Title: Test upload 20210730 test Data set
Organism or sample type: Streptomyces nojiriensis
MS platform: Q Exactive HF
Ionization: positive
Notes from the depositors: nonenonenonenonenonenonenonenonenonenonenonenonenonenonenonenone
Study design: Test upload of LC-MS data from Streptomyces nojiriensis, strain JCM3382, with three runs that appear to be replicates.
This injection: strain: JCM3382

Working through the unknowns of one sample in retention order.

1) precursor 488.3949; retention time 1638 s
299.258 : 1.00 [C18H35O3+]
229.143 : 0.59 [C12H21O4+]
109.101 : 0.55 [C8H13+]
173.117 : 0.31 [C9H17O3+]
453.357 : 0.22
300.261 : 0.20
67.055 : 0.16 [C5H7+]
95.086 : 0.14 [C7H11+]
155.107 : 0.14 [C9H15O2+]
81.070 : 0.09 [C6H9+]
230.146 : 0.08
454.360 : 0.08
57.071 : 0.08 [C4H9+]
83.086 : 0.07 [C6H11+]
111.117 : 0.07 [C8H15+]
69.071 : 0.06 [C5H9+]
97.102 : 0.06 [C7H13+]
71.086 : 0.06 [C5H11+]
123.117 : 0.06 [C9H15+]
85.102 : 0.05 [C6H13+]
Annotation: Best ion formula, uncertain: C27H54NO6+.

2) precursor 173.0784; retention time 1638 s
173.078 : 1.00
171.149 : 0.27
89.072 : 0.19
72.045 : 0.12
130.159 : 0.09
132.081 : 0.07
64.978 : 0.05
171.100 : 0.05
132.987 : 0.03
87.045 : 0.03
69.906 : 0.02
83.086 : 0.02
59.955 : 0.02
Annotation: No confident match or formula.

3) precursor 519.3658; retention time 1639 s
519.365 : 1.00 [C29H52NaO6+ (precursor)]
195.099 : 0.58 [C9H16NaO3+]
325.274 : 0.18 [C20H37O3+]
251.126 : 0.17 [C12H20NaO4+]
109.101 : 0.15 [C8H13+]
89.061 : 0.09
57.071 : 0.09 [C4H9+]
327.287 : 0.06
349.238 : 0.06 [C21H33O4+]
399.397 : 0.06
71.086 : 0.06 [C5H11+]
407.098 : 0.05
Annotation: Best ion formula, uncertain: C29H52NaO6+.

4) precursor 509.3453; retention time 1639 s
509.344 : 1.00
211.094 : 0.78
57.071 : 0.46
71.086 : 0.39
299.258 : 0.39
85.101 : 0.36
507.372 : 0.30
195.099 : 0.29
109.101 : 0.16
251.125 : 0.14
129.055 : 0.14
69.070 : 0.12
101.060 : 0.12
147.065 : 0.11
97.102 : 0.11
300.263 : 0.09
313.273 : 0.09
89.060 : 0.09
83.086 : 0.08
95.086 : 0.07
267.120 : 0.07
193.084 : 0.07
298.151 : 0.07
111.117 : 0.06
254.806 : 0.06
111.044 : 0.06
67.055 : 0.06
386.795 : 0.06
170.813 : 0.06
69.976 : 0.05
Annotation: By mass alone: 129.055 C6H9O3+, 111.117 C8H15+, 111.044 C6H7O2+, 109.101 C8H13+, 101.060 C5H9O2+, 97.102 C7H13+, 95.086 C7H11+, 89.060 C4H9O2+, 85.101 C6H13+, 83.086 C6H11+, 69.070 C5H9+, 67.055 C5H7+.

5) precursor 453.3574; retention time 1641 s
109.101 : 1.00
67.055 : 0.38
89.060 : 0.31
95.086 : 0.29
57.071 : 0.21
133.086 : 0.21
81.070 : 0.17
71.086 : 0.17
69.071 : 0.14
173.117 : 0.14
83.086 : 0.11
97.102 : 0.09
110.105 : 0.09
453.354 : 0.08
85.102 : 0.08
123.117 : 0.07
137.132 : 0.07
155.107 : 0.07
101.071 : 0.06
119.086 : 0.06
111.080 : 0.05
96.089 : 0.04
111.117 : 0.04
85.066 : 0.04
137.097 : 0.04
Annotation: By mass alone: 173.117 C9H17O3+, 155.107 C9H15O2+, 137.132 C10H17+, 133.086 C6H13O3+, 123.117 C9H15+, 119.086 C9H11+, 109.101 C8H13+, 101.071 C4H9N2O+, 97.102 C7H13+, 95.086 C7H11+, 89.060 C4H9O2+, 85.102 C6H13+, 83.086 C6H11+, 81.070 C6H9+, 69.071 C5H9+. Often a marker: 133.086 (polyethylene glycol unit), 89.060 (polyethylene glycol unit); isomers are possible.

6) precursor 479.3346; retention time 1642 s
479.334 : 1.00 [C26H48NaO6+ (precursor)]
195.099 : 0.80 [C9H16NaO3+]
285.242 : 0.33 [C17H33O3+]
196.103 : 0.11
92.127 : 0.10
89.060 : 0.09
109.102 : 0.08 [C8H13+]
251.126 : 0.07 [C12H20NaO4+]
95.086 : 0.07 [C7H11+]
286.245 : 0.07
102.128 : 0.06
83.086 : 0.05 [C6H11+]
57.071 : 0.05 [C4H9+]
373.217 : 0.04
101.071 : 0.04
353.726 : 0.04
68.989 : 0.04
189.997 : 0.04
133.087 : 0.04
57.034 : 0.04 [C3H5O+]
97.102 : 0.04 [C7H13+]
131.942 : 0.04
71.086 : 0.03 [C5H11+]
67.055 : 0.03 [C5H7+]
188.243 : 0.03
Annotation: Likely formula C26H48O6 ([M+Na]+, ion C26H48NaO6+). Class: Glycerolipids. (p = 0.94)

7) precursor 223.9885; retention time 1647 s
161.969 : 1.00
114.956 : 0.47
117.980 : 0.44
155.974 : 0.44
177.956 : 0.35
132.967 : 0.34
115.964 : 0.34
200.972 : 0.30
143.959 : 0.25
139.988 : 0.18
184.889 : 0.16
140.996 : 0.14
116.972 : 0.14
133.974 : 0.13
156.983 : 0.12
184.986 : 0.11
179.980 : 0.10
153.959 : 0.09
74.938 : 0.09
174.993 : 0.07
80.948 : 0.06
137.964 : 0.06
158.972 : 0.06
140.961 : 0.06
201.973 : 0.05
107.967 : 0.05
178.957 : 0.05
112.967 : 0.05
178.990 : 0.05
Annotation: Reads as inorganic or metal-containing ion. (p = 0.80)

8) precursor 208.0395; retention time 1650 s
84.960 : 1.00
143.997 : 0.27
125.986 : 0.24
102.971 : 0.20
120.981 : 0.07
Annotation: Likely calcium adduct ion: CaC7H10N3O2+. (p = 0.80)

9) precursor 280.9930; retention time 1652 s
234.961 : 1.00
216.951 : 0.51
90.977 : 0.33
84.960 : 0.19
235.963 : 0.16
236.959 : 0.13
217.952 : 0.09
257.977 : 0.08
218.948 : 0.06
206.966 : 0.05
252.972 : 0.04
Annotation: Reads as inorganic or metal-containing ion. (p = 0.80)

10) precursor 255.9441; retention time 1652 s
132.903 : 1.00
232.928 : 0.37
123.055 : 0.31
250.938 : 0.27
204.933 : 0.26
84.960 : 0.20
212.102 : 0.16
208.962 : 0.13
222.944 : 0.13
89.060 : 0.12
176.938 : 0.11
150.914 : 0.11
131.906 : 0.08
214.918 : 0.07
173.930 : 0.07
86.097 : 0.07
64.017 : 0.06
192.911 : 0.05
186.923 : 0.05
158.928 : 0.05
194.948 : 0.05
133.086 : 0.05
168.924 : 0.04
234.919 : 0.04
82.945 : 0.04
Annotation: Reads as inorganic or metal-containing ion. (p = 0.80)

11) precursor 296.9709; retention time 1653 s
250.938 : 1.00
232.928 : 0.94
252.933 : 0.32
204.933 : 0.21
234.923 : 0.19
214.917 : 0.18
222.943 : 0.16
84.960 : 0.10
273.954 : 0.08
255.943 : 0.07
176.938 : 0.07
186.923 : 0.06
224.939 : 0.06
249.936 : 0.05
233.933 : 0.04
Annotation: Reads as inorganic or metal-containing ion. (p = 0.80)

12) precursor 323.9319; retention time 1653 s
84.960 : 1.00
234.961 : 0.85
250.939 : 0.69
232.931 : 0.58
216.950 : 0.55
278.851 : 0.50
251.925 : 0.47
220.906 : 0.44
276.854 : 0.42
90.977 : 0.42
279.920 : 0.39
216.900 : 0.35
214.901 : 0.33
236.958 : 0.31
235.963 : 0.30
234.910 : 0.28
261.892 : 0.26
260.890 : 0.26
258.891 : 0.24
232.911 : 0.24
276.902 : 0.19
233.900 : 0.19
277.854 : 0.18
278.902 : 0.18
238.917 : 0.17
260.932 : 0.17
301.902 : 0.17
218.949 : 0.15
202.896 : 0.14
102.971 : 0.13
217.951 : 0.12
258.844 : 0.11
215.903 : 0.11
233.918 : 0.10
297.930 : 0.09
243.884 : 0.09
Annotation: Reads as inorganic or metal-containing ion. (p = 0.65)

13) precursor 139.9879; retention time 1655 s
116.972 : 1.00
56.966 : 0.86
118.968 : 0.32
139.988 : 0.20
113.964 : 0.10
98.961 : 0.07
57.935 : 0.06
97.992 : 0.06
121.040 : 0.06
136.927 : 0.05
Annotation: Reads as inorganic or metal-containing ion. (p = 0.80)

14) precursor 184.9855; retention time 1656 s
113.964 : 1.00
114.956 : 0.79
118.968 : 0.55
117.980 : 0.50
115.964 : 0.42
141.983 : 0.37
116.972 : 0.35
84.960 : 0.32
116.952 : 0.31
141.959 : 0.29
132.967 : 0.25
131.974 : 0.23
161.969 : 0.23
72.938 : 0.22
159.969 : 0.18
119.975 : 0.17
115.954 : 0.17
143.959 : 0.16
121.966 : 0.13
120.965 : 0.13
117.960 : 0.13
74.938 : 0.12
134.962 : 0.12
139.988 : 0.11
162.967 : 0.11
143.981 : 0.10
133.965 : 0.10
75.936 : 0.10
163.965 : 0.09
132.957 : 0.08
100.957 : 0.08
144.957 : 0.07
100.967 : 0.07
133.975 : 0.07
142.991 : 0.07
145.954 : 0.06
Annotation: Reads as inorganic or metal-containing ion. (p = 0.80)

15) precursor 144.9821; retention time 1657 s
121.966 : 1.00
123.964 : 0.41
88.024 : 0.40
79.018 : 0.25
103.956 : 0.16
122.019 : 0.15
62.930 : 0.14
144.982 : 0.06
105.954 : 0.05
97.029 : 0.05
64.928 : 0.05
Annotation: No annotation.

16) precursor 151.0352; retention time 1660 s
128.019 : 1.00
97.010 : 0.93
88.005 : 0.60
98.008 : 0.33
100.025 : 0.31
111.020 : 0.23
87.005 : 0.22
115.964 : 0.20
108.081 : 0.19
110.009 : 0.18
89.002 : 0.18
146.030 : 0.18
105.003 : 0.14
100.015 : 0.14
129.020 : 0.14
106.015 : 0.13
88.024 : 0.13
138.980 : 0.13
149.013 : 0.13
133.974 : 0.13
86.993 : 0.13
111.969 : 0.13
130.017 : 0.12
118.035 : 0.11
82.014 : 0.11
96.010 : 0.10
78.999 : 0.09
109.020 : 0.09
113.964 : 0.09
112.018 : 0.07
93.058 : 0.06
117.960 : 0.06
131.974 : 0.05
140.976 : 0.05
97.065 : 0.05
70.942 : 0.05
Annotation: Precursor loses CH3NO to 106.015.
